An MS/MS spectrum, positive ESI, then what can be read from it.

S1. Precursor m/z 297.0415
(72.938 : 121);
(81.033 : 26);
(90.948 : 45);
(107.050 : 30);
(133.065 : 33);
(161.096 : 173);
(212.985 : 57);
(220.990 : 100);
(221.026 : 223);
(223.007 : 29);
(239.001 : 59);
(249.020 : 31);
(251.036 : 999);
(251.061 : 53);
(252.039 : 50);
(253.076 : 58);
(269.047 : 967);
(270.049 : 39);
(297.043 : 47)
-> Mass differences fit CO to 269.047, CH2O2 to 251.036. Formula candidates: C13H13O6S+ (score 0.54, explains 73%). If right, neutral C13H12O6S, [M+H]+. Assuming C13H13O6S+: fragments: 269.047 C12H13O5S+, 251.036 C12H11O4S+, 239.001 C10H7O5S+, 221.026 C11H9O3S+, 212.985 C8H5O5S+, 161.096 C11H13O+. Retention time: 148 s.

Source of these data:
Acquired on: Q Exactive
Study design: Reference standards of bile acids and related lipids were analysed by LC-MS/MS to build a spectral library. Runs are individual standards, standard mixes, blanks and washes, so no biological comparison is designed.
Sample metadata: run type: standard; method: C18 reverse phase, positive ESI, Q Exactive
Title: ONR Primary Bile acids
